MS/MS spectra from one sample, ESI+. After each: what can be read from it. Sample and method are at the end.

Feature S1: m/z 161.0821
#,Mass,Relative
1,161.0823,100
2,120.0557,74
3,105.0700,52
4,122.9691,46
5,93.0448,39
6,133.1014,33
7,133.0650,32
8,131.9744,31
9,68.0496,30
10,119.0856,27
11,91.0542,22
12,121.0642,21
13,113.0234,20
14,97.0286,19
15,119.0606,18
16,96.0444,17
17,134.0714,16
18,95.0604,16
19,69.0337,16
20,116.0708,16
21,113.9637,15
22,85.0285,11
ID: Tentative composition C8H9N4+. RT = 6 s

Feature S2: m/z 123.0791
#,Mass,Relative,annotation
1,82.0526,100,
2,81.0699,49,C6H9+ (loss of C2H2O)
3,95.0492,47,C6H7O+ (loss of C2H4)
4,79.0543,42,C6H7+ (loss of C2H4O)
5,67.0544,25,C5H7+ (loss of C3H4O)
6,123.0802,12,C8H11O+ (precursor)
7,95.0855,10,C7H11+ (loss of CO)
8,105.0336,8,
ID: Composition C8H11O+; not identified further. RT = 3 s

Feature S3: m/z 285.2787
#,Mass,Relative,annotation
1,57.0702,100,C4H9+
2,71.0856,70,C5H11+
3,285.2786,60,C18H37O2+ (precursor)
4,85.1012,39,C6H13+
5,89.0597,34,
6,69.0700,29,C5H9+
7,103.0754,27,C5H11O2+
8,83.0855,21,C6H11+
9,55.0546,17,C4H7+
10,95.0855,14,C7H11+
11,81.0699,14,C6H9+
12,97.1012,14,C7H13+
13,117.0909,9,C6H13O2+
14,109.1012,6,C8H13+
15,97.0648,6,C6H9O+
16,101.0599,6,C5H9O2+
17,67.0543,6,C5H7+
18,125.0962,6,C8H13O+
19,121.1012,6,C9H13+
20,83.0491,6,C5H7O+
21,135.1167,6,C10H15+
22,131.1069,5,C7H15O2+
ID: Tentatively stearic acid, CCCCCCCCCCCCCCCCCC(=O)O or a related isomer (C18H36O2, [M+H]+). RT = 3 s.
Chance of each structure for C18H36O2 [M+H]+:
51% stearic acid, CCCCCCCCCCCCCCCCCC(=O)O
6% ethyl hexadecanoate, CCCCCCCCCCCCCCCC(=O)OCC
43% none of these

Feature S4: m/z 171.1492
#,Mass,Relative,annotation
1,171.1492,100,C9H19N2O+ (precursor)
2,89.0709,67,C3H9N2O+ (loss of C6H10)
3,72.0444,38,C3H6NO+ (loss of C6H13N)
4,83.0855,19,C6H11+ (loss of C3H8N2O)
5,69.0700,15,C5H9+
6,55.0545,12,C4H7+
7,97.1012,9,C7H13+ (loss of C2H6N2O)
8,107.0855,6,C8H11+ (loss of CH8N2O)
9,57.0702,5,C4H9+
10,97.0648,5,C6H9O+ (loss of C3H10N2)
11,111.0441,5,
12,93.0699,4,C7H9+ (loss of C2H10N2O)
13,125.0961,4,C8H13O+ (loss of CH6N2)
14,81.0699,4,C6H9+ (loss of C3H10N2O)
15,125.0597,4,
16,135.1169,4,
17,95.0855,4,C7H11+ (loss of C2H8N2O)
18,153.0910,3,
19,71.0492,3,C4H7O+
20,139.0390,3,
21,153.1272,3,
22,67.0543,3,C5H7+
ID: [M+H]+ of C9H18N2O; best candidate, uncertain: 3-Cyclohexyl-1,1-dimethylurea, CN(C)C(=O)NC1CCCCC1. RT = 4 s.
Chance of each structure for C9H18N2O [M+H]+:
59% 3-Cyclohexyl-1,1-dimethylurea, CN(C)C(=O)NC1CCCCC1
41% none of these

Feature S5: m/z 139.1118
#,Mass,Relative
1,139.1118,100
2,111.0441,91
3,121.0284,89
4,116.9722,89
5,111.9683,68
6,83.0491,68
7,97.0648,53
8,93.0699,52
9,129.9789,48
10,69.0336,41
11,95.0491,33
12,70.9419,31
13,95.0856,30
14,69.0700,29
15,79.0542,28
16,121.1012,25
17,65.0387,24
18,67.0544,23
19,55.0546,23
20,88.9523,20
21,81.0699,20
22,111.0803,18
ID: C9H15O+; most likely C9H14O as [M+H]+. No structure assigned. RT = 4 s

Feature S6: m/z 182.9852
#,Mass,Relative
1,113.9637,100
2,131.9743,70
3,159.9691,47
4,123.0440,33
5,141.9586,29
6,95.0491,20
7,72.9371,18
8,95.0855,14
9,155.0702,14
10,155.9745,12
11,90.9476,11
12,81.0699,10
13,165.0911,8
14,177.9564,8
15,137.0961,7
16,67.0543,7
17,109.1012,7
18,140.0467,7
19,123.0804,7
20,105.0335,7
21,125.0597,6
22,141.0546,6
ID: Likely iron adduct ion: FeC5H7N2O2+. RT = 5 s

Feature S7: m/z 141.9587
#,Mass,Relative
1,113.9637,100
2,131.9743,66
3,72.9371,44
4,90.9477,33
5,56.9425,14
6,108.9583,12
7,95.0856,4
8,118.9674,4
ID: Reads as inorganic or metal-containing ion. RT = 5 s

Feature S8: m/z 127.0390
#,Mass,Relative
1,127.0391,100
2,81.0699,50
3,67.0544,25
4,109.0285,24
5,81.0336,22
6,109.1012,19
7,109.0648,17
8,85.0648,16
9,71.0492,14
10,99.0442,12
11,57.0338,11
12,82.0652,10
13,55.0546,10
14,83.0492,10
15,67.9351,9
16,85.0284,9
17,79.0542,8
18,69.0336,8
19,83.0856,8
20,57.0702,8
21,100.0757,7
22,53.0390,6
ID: Composition C6H7O3+; not identified further. RT = 6 s

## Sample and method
Instrument: Q Exactive
Run type: pooled QC
Method: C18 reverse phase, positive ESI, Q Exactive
Dataset: Chemical and Genetic Fungal Diversity
